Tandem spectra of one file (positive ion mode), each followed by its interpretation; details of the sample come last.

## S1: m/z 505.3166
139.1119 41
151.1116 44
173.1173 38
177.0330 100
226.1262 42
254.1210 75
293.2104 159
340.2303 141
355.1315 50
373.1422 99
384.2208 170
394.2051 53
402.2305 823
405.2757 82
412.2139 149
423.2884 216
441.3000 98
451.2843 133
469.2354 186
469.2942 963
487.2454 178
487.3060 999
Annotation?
Ion formula probably C29H45O7+. Estimated probability 0.81. Eluted at 334 s.
Assigned peaks: 487.3060 = C29H43O6+ | 469.2942 = C29H41O5+ | 451.2843 = C29H39O4+ | 441.3000 = C28H41O4+ | 423.2884 = C28H39O3+ | 293.2104 = C18H29O3+ | 151.1116 = C10H15O+ | 139.1119 = C9H15O+

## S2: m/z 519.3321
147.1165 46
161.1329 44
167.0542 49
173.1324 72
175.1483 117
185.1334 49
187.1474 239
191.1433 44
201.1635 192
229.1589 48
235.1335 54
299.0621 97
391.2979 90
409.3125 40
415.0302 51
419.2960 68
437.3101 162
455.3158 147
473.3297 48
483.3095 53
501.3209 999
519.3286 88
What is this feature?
[M+H]+ of C30H46O7; probably CC1(C)CCC2(C(=O)O)CCC3(C)C(=CCC4C5(C)CC(O)C(O)C(C)(C(=O)O)C5CCC43C)C2C1O or a near isomer. Estimated probability 0.82. Eluted at 336 s.
Chance of each structure for C30H46O7 [M+H]+: 15% CC1(C)CCC2(C(=O)O)CCC3(C)C(=CCC4C5(C)CC(O)C(O)C(C)(C(=O)O)C5CCC43C)C2C1O | 5% Corosin, CC1CCC2(C(=O)O)CCC3(C)C(=CCC4C5(C)CC(O)C(O)C(C)(C(=O)O)C5CCC43C)C2C1(C)O | 5% Presenegenin, CC1(C)CCC2(C(=O)O)CCC3(CO)C(=CCC4C5(C)CC(O)C(O)C(C)(C(=O)O)C5CCC43C)C2C1 | 3% CC1(C)CCC2(C(=O)O)CCC3(C)C(=CCC4C5(C)CC(O)C(O)C(C)(OC=O)C5CCC43C)C2C1O | 3% jaligonic acid, CC1(C(=O)O)CCC2(C(=O)O)CCC3(C)C(=CCC4C5(C)CC(O)C(O)C(C)(CO)C5CCC43C)C2C1 | 69% none of these
Assigned peaks: 519.3286 = precursor | 501.3209 = C30H45O6+ | 483.3095 = C30H43O5+ | 455.3158 = C29H43O4+ | 419.2960 = C29H39O2+ | 409.3125 = C28H41O2+ | 391.2979 = C28H39O+ | 235.1335 = C14H19O3+ | 229.1589 = C16H21O+ | 201.1635 = C15H21+ | 191.1433 = C13H19O+ | 187.1474 = C14H19+ | 185.1334 = C14H17+ | 175.1483 = C13H19+ | 173.1324 = C13H17+ | 167.0542 = C5H11O6+ | 161.1329 = C12H17+ | 147.1165 = C11H15+

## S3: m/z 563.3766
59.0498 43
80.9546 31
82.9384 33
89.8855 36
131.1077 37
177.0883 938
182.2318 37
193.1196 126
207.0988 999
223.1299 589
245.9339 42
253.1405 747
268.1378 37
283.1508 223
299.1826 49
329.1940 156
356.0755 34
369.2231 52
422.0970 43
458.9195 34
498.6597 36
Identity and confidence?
Candidate ion formulas, none certain: C27H56NaO10+ (score 0.26, explains 71%). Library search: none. Eluted at 375 s.

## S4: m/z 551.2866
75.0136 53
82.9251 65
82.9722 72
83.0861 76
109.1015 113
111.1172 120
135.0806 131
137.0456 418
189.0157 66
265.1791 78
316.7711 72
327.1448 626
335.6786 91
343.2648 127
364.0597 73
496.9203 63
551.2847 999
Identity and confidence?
By mass alone: 135.0806 C9H11O+, 111.1172 C8H15+, 109.1015 C8H13+, 83.0861 C6H11+. Candidate ion formulas, none certain: C33H40N2NaO4+ (score 0.35, explains 66%). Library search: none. Eluted at 437 s.

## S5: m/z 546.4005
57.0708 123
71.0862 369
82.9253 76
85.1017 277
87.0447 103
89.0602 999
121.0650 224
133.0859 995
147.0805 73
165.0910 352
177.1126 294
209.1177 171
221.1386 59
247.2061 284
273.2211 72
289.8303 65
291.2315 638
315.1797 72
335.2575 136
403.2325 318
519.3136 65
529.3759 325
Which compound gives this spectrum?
[M+NH4]+ of C29H52O8; a weak lead is CCCCCCCCCc1ccc(OCCOCCOCCOCCOCCOCCOCCO)cc1 or something close to it. Class: Benzene and substituted derivatives. Estimated probability 0.52. Eluted at 438 s.
Chance of each structure for C29H52O8 [M+NH4]+: 22% CCCCCCCCCc1ccc(OCCOCCOCCOCCOCCOCCOCCO)cc1 | 18% CCCCCCC(C)(C)c1ccc(OCCOCCOCCOCCOCCOCCOCCO)cc1 | 60% none of these
Assigned peaks: 529.3759 = C29H53O8+ | 403.2325 = C20H35O8+ | 315.1797 = C16H27O6+ | 291.2315 = C19H31O2+ | 273.2211 = C19H29O+ | 247.2061 = C17H27O+ | 209.1177 = C12H17O3+ | 165.0910 = C10H13O2+ | 147.0805 = C10H11O+ | 121.0650 = C8H9O+ | 87.0447 = C4H7O2+ | 85.1017 = C6H13+ | 71.0862 = C5H11+ | 57.0708 = C4H9+

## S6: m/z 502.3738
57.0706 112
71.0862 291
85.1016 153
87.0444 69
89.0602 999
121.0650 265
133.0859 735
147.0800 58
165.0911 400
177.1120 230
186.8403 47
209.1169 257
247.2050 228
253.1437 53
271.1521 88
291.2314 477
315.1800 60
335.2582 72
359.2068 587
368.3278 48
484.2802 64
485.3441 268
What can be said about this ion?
[M+NH4]+ of C27H48O7; a weak lead is CCCCCCCCCc1ccc(OCCOCCOCCOCCOCCOCCO)cc1 or something close to it. Class: Benzene and substituted derivatives. Estimated probability 0.51. Eluted at 441 s.
Chance of each structure for C27H48O7 [M+NH4]+: 21% CCCCCCC(C)(C)c1ccc(OCCOCCOCCOCCOCCOCCO)cc1 | 14% CCCCCCCCCc1ccc(OCCOCCOCCOCCOCCOCCO)cc1 | 65% none of these
Assigned peaks: 359.2068 = C18H31O7+ | 315.1800 = C16H27O6+ | 253.1437 = C14H21O4+ | 247.2050 = C17H27O+ | 209.1169 = C12H17O3+ | 165.0911 = C10H13O2+ | 147.0800 = C10H11O+ | 121.0650 = C8H9O+ | 87.0444 = C4H7O2+ | 85.1016 = C6H13+ | 71.0862 = C5H11+ | 57.0706 = C4H9+

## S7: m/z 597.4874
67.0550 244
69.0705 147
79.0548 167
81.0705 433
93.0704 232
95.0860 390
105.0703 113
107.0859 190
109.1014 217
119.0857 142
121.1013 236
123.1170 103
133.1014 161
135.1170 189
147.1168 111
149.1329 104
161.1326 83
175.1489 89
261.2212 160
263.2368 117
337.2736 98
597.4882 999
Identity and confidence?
Ion formula probably C39H65O4+. Eluted at 451 s.
Assigned peaks: 597.4882 = precursor | 337.2736 = C21H37O3+ | 263.2368 = C18H31O+ | 261.2212 = C18H29O+ | 175.1489 = C13H19+ | 161.1326 = C12H17+ | 149.1329 = C11H17+ | 147.1168 = C11H15+ | 135.1170 = C10H15+ | 133.1014 = C10H13+ | 123.1170 = C9H15+ | 121.1013 = C9H13+ | 119.0857 = C9H11+ | 109.1014 = C8H13+ | 107.0859 = C8H11+ | 105.0703 = C8H9+ | 95.0860 = C7H11+ | 93.0704 = C7H9+ | 81.0705 = C6H9+ | 79.0548 = C6H7+ | 69.0705 = C5H9+ | 67.0550 = C5H7+

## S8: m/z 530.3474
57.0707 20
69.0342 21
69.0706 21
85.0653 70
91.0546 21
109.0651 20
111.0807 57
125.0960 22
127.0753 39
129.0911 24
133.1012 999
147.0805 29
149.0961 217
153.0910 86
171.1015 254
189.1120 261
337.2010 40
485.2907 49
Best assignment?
C31H48NO6+; most likely C31H44O6 as [M+NH4]+. No structure assigned. Class: Benzene and substituted derivatives. Estimated probability 0.90. Eluted at 465 s.
Assigned peaks: 485.2907 = C29H41O6+ | 189.1120 = C9H17O4+ | 171.1015 = C9H15O3+ | 153.0910 = C9H13O2+ | 149.0961 = C10H13O+ | 133.1012 = C10H13+ | 111.0807 = C7H11O+ | 85.0653 = C5H9O+

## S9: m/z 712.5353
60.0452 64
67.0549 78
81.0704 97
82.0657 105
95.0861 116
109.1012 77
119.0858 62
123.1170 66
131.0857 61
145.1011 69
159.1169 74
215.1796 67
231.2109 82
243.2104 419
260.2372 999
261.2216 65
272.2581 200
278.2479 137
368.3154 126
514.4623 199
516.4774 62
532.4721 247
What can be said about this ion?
A weak lead: HexCer 34:3;O3, C40H73NO9, [M+H]+. Estimated probability 0.60. Eluted at 466 s.
Assigned peaks: 532.4721 = C34H62NO3+ | 516.4774 = C34H62NO2+ | 514.4623 = C34H60NO2+ | 368.3154 = C22H42NO3+ | 278.2479 = C18H32NO+ | 272.2581 = C16H34NO2+ | 261.2216 = C18H29O+ | 260.2372 = C18H30N+ | 243.2104 = C18H27+ | 231.2109 = C17H27+ | 215.1796 = C16H23+ | 159.1169 = C12H15+ | 145.1011 = C11H13+ | 131.0857 = C10H11+ | 123.1170 = C9H15+ | 119.0858 = C9H11+ | 109.1012 = C8H13+ | 95.0861 = C7H11+ | 82.0657 = C5H8N+ | 81.0704 = C6H9+ | 67.0549 = C5H7+ | 60.0452 = C2H6NO+

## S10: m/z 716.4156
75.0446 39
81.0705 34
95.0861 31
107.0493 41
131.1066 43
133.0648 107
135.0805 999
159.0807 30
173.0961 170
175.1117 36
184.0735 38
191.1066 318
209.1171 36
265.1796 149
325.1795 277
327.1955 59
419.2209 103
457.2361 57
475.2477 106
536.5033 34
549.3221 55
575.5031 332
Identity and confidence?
[M+NH4]+ of C43H54O8; a weak lead is CCCCOCC(O)COc1ccc(C(C)(C)c2ccc(OCC(O)COc3ccc(C(C)(C)c4ccc(OCC5CO5)cc4)cc3)cc2)cc1 or something close to it. Class: Benzene and substituted derivatives. Estimated probability 0.51. Eluted at 466 s.
Chance of each structure for C43H54O8 [M+NH4]+: 37% CCCCOCC(O)COc1ccc(C(C)(C)c2ccc(OCC(O)COc3ccc(C(C)(C)c4ccc(OCC5CO5)cc4)cc3)cc2)cc1 | 15% CC(C)COCC(O)COc1ccc(C(C)(C)c2ccc(OCC(O)COc3ccc(C(C)(C)c4ccc(OCC5CO5)cc4)cc3)cc2)cc1 | 48% none of these
Assigned peaks: 549.3221 = C34H45O6+ | 475.2477 = C30H35O5+ | 457.2361 = C30H33O4+ | 419.2209 = C27H31O4+ | 327.1955 = C21H27O3+ | 325.1795 = C21H25O3+ | 265.1796 = C16H25O3+ | 191.1066 = C12H15O2+ | 173.0961 = C12H13O+ | 135.0805 = C9H11O+ | 133.0648 = C9H9O+ | 131.1066 = C7H15O2+ | 107.0493 = C7H7O+

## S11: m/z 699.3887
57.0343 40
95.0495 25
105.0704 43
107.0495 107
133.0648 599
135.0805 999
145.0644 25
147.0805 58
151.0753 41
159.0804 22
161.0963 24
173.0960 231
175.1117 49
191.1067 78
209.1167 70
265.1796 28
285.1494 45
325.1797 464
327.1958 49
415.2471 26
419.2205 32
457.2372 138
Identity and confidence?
[M+H]+ of C43H54O8; a weak lead is CCCCOCC(O)COc1ccc(C(C)(C)c2ccc(OCC(O)COc3ccc(C(C)(C)c4ccc(OCC5CO5)cc4)cc3)cc2)cc1 or something close to it. Class: Benzene and substituted derivatives. Estimated probability 0.52. Eluted at 467 s.
Chance of each structure for C43H54O8 [M+H]+: 40% CCCCOCC(O)COc1ccc(C(C)(C)c2ccc(OCC(O)COc3ccc(C(C)(C)c4ccc(OCC5CO5)cc4)cc3)cc2)cc1 | 12% CC(C)COCC(O)COc1ccc(C(C)(C)c2ccc(OCC(O)COc3ccc(C(C)(C)c4ccc(OCC5CO5)cc4)cc3)cc2)cc1 | 48% none of these
Assigned peaks: 457.2372 = C30H33O4+ | 327.1958 = C21H27O3+ | 325.1797 = C21H25O3+ | 285.1494 = C18H21O3+ | 209.1167 = C12H17O3+ | 191.1067 = C12H15O2+ | 175.1117 = C12H15O+ | 173.0960 = C12H13O+ | 151.0753 = C9H11O2+ | 147.0805 = C10H11O+ | 135.0805 = C9H11O+ | 133.0648 = C9H9O+ | 107.0495 = C7H7O+ | 105.0704 = C8H9+ | 57.0343 = C3H5O+

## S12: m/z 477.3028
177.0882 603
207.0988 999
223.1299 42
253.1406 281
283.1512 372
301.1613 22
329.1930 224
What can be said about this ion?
No confident formula. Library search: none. Eluted at 467 s.

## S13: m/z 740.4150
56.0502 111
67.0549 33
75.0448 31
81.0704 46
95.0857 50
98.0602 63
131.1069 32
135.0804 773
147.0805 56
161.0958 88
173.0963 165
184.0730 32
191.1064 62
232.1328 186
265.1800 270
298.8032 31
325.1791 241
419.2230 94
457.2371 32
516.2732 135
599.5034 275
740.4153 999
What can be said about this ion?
Ion formula probably C45H58NO8+. Estimated probability 0.59. Eluted at 468 s.
Assigned peaks: 740.4153 = precursor | 516.2732 = C32H38NO5+ | 457.2371 = C30H33O4+ | 419.2230 = C27H31O4+ | 325.1791 = C21H25O3+ | 265.1800 = C16H25O3+ | 232.1328 = C14H18NO2+ | 191.1064 = C12H15O2+ | 173.0963 = C12H13O+ | 161.0958 = C11H13O+ | 147.0805 = C10H11O+ | 135.0804 = C9H11O+ | 131.1069 = C7H15O2+ | 98.0602 = C5H8NO+ | 95.0857 = C7H11+ | 81.0704 = C6H9+ | 75.0448 = C3H7O2+ | 67.0549 = C5H7+ | 56.0502 = C3H6N+

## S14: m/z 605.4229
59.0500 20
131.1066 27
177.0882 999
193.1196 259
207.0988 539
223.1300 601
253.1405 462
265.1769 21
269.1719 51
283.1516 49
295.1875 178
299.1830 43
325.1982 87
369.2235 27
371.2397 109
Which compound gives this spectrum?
Candidate ion formulas, none certain: C30H62NaO10+ (score 0.11, explains 94%). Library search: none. Eluted at 468 s.

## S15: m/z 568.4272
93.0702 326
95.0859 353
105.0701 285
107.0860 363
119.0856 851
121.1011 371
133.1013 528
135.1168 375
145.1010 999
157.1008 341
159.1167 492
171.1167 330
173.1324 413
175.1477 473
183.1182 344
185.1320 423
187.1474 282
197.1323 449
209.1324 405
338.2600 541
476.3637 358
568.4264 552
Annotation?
By mass alone: 173.1324 C13H17+, 171.1167 C13H15+, 159.1167 C12H15+, 157.1008 C12H13+, 145.1010 C11H13+, 135.1168 C10H15+, 133.1013 C10H13+, 121.1011 C9H13+, 119.0856 C9H11+, 107.0860 C8H11+, 105.0701 C8H9+, 95.0859 C7H11+, 93.0702 C7H9+. Candidate ion formulas, none certain: C36H59NO2P+ (score 0.12, explains 100%). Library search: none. Eluted at 471 s.

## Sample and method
Sample origin: Theobroma cacao
MS platform: Orbitrap Fusion
Material: stem
Setting: botanical garden, adult live plants
Title: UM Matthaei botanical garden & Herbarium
Tags: Plant peptides
MassIVE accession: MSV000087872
